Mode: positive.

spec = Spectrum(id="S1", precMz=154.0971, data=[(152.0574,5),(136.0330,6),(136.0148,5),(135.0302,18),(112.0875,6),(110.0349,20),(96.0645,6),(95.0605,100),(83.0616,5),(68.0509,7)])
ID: Tentatively N-Acetylhistamine, CC(=O)NCCc1c[nH]cn1 or a related isomer (C7H11N3O, [M+H]+). Estimated probability 0.56. Retention 17 s.
Ranked candidates for C7H11N3O [M+H]+: N-Acetylhistamine, CC(=O)NCCc1c[nH]cn1 (47%); other (53%)
Fragment ions: 95.0605 = C5H7N2+ loss of C2H5NO; 110.0349 = C4H4N3O+ loss of C3H8; 112.0875 = C5H10N3+ loss of C2H2O

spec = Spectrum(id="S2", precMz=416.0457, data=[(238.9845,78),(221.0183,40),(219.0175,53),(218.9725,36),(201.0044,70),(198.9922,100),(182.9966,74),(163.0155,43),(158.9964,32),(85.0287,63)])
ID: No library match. No formula scored well. By mass alone: 85.0287 C4H5O2+. Retention 178 s.

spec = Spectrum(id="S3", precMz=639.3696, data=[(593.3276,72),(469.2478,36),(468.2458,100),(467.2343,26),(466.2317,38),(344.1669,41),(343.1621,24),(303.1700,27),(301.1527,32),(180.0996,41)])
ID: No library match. No formula scored well. Losses from the precursor: C2H6O to 593.3276. Retention 300 s.

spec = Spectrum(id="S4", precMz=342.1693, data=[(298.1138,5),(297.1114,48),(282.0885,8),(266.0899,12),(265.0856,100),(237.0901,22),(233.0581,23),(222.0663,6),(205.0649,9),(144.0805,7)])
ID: Ion C20H24NO4+, likely [M]+ of C20H24NO4; structure open. Likely class: Aporphines. Estimated probability 0.89. Retention 213 s.
Ranked candidates: Magnoflorine, COc1cc2c3c(c1[O-])-c1c(ccc(OC)c1O)CC3[N+](C)(C)CC2 as [M+H]+ (19%); COc1cc2c(cc1O)CC1c3c(cc(O)c(OC)c3-2)CC[N+]1(C)C as [M]+ (4%); CCN1CCc2cc(OC)c(O)c3c2C1Cc1cc(O)c(OC)cc1-3 as [M+H]+ (4%); CCN1CCc2cc(O)c(OC)c3c2C1Cc1cc(O)c(OC)cc1-3 as [M+H]+ (3%); COc1cc2c(cc1O)-c1c(O)c(OC)cc3c1C(C2)[N+](C)(C)CC3 as [M]+ (in silico) (3%); other (67%)
Fragment ions: 144.0805 = C10H10N+; 237.0901 = C16H13O2+; 265.0856 = C17H13O3+ loss of C3H11NO; 297.1114 = C18H17O4+ loss of C2H7N

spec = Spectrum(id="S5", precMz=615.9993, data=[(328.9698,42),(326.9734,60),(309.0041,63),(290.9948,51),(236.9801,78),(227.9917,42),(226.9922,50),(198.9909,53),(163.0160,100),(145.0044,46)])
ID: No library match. No formula scored well. Retention 177 s.

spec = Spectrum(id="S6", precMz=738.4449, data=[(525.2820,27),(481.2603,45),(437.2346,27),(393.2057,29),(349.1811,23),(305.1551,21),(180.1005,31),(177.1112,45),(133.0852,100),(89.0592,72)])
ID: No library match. No formula scored well. By mass alone: 89.0592 C4H9O2+. Retention 272 s.

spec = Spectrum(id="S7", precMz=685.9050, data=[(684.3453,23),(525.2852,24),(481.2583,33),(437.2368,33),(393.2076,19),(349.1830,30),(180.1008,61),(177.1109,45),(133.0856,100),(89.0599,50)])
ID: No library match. No formula scored well. By mass alone: 133.0856 C6H13O3+, 89.0599 C4H9O2+. Retention 269 s.

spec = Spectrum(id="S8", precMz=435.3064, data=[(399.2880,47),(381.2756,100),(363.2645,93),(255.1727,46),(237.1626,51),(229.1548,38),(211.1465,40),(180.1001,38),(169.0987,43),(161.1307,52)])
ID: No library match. No formula scored well. Losses from the precursor: 3 H2O to 381.2756. Retention 301 s.

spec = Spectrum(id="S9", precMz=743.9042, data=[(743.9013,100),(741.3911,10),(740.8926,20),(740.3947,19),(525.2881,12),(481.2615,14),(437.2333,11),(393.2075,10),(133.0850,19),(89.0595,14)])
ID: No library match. No formula scored well. By mass alone: 89.0595 C4H9O2+. Retention 272 s.

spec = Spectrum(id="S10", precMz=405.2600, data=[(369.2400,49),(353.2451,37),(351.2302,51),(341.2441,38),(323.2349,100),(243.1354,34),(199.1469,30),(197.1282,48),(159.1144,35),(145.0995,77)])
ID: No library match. No formula scored well. Losses from the precursor: 2 H2O to 369.2400, CH2O2 + H2O to 341.2441. Retention 299 s.

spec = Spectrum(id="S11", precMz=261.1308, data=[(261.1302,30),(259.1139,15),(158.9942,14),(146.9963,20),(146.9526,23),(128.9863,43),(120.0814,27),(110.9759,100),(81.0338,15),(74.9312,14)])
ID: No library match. No formula scored well. By mass alone: 81.0338 C5H5O+. Retention 182 s.

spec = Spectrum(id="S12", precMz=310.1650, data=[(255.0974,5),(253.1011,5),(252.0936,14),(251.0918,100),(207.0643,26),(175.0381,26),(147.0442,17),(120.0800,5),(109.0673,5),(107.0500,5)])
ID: Tentative composition C16H24NO5+. A better scan would help confirm this. Estimated probability 0.76. Retention 191 s.
Fragment ions: 107.0500 = C7H7O+; 120.0800 = C8H10N+; 147.0442 = C9H7O2+; 207.0643 = C11H11O4+; 251.0918 = C13H15O5+ loss of C3H9N

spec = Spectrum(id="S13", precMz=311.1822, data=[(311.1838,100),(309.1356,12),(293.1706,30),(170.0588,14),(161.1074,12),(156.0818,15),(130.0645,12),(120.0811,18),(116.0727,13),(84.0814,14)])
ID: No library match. No formula scored well. Losses from the precursor: H2O to 293.1706. By mass alone: 130.0645 C9H8N+. Retention 201 s.

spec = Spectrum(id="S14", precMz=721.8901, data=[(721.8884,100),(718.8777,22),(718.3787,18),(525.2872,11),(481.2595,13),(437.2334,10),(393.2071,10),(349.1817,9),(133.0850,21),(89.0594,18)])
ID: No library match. No formula scored well. By mass alone: 89.0594 C4H9O2+. Retention 270 s.

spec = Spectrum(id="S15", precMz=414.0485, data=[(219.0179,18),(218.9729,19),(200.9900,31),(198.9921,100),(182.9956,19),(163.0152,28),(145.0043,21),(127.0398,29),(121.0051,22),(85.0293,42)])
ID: Tentatively Sucralose, OCC1OC(OC2(CCl)OC(CCl)C(O)C2O)C(O)C(O)C1Cl or a related isomer (C12H19Cl3O8, [M+NH4]+). Another ion of the same compound would help confirm this. Estimated probability 0.61. Retention 176 s.
Fragment ions: 85.0293 = C4H5O2+; 121.0051 = C4H6ClO2+; 145.0043 = C6H6ClO2+; 163.0152 = C6H8ClO3+; 198.9921 = C6H9Cl2O3+; 219.0179 = C6H13Cl2O4+

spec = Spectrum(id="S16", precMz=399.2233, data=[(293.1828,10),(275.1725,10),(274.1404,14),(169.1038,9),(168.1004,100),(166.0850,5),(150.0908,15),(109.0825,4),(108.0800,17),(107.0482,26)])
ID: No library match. Candidate ion formulas, none certain: C18H31N4O6+, score 0.08. By mass alone: 108.0800 C7H10N+. Retention 302 s.

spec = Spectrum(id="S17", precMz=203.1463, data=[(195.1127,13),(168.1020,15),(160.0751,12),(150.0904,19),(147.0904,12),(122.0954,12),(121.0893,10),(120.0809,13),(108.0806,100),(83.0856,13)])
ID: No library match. No formula scored well. By mass alone: 83.0856 C6H11+. Retention 211 s.

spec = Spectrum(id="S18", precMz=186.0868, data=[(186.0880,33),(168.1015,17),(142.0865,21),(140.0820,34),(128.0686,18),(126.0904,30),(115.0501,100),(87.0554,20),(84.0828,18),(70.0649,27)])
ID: Ion C7H12N3O3+, likely [M+H]+ of C7H11N3O3; structure open. Estimated probability 0.77. Retention 18 s.
Fragment ions: 70.0649 = C4H8N+; 87.0554 = C3H7N2O+ loss of C4H5NO2; 115.0501 = C4H7N2O2+ loss of C3H5NO; 140.0820 = C6H10N3O+ loss of CH2O2; 186.0880 = C7H12N3O3+ (precursor)

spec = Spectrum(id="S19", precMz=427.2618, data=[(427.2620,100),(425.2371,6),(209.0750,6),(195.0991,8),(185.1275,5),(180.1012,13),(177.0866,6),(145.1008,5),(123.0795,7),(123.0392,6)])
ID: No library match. No formula scored well. By mass alone: 145.1008 C11H13+. Retention 307 s.

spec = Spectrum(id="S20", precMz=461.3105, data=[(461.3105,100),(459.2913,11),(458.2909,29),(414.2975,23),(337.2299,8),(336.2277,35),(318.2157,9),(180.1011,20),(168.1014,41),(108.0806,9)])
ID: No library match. No formula scored well. By mass alone: 108.0806 C7H10N+. Retention 256 s.

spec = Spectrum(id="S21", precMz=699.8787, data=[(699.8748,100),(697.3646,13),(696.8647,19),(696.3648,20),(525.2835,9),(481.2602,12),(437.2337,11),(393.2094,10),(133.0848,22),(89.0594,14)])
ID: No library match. No formula scored well. By mass alone: 89.0594 C4H9O2+. Retention 268 s.

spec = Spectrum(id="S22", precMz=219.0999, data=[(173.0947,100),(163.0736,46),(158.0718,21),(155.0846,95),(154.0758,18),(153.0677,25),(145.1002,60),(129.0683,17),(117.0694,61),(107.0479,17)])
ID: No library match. No formula scored well. Losses from the precursor: CH2O2 to 173.0947, CH2O2 + H2O to 155.0846, C2H2O3 to 145.1002. By mass alone: 117.0694 C9H9+. Retention 273 s.

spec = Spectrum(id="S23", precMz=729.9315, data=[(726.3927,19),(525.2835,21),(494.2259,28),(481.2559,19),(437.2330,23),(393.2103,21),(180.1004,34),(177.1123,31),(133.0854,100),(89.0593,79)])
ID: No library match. No formula scored well. By mass alone: 89.0593 C4H9O2+. Retention 272 s.

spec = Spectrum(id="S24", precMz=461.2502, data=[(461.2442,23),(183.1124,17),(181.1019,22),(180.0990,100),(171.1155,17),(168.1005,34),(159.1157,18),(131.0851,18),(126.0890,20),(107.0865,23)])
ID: Tentative composition C24H38NaO7+. Estimated probability 0.77. Retention 285 s.
Fragment ions: 131.0851 = C10H11+; 159.1157 = C12H15+

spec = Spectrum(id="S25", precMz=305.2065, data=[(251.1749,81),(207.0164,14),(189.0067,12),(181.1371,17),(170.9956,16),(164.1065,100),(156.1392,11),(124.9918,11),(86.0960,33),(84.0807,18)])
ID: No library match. Candidate ion formulas, none certain: C14H29N2O5+, score 0.36. Losses from the precursor: 3 H2O to 251.1749. By mass alone: 86.0960 C5H12N+, 84.0807 C5H10N+. Retention 32 s.

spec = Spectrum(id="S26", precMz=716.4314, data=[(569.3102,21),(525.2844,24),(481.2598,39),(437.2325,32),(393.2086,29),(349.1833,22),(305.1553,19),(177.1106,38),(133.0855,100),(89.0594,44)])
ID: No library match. No formula scored well. By mass alone: 89.0594 C4H9O2+. Retention 271 s.

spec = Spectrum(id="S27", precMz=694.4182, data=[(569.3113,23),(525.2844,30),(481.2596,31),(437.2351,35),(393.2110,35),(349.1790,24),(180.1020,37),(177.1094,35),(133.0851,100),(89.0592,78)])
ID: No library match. No formula scored well. By mass alone: 89.0592 C4H9O2+. Retention 269 s.

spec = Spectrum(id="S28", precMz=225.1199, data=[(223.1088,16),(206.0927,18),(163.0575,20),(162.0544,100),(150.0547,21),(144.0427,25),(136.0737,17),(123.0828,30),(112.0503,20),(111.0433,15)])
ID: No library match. No formula scored well. Retention 27 s.

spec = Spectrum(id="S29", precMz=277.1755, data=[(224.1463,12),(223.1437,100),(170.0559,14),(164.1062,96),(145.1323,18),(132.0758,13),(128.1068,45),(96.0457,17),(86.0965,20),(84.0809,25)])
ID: Ion C12H25N2O5+, likely [M+H]+ of C12H24N2O5; structure open. Estimated probability 0.87. Retention 16 s.
Ranked candidates for C12H24N2O5 [M+H]+: CC(=O)NCCCCCNCC(=O)C(O)C(O)CO (in silico) (14%); CC(=O)NCCCCCNCC1(O)OCC(O)C1O (in silico) (4%); CC(=O)NCCCCCNCC1OC(O)C(O)C1O (in silico) (3%); other (79%)
Fragment ions: 84.0809 = C5H10N+; 86.0965 = C5H12N+; 128.1068 = C7H14NO+; 164.1062 = C10H14NO+; 223.1437 = C12H19N2O2+ loss of 3 H2O

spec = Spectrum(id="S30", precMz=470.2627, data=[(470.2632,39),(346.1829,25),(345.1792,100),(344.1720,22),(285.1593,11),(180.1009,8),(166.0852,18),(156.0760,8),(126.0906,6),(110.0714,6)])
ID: Tentative composition C26H36N3O5+. Possibly formed in the source. Estimated probability 0.60. Retention 265 s.
Fragment ions: 110.0714 = C5H8N3+; 126.0906 = C7H12NO+; 156.0760 = C6H10N3O2+; 166.0852 = C9H12NO2+; 180.1009 = C10H14NO2+; 285.1593 = C17H21N2O2+; 344.1720 = C19H24N2O4+•; 345.1792 = C19H25N2O4+; 470.2632 = C26H36N3O5+ (precursor)

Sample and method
Organism or sample type: Homo sapiens
MS platform: maXis
Sample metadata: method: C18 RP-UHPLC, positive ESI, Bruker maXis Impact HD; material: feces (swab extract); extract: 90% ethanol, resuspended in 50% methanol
Project: feeding study
Tags: human, fecal, swab wash test
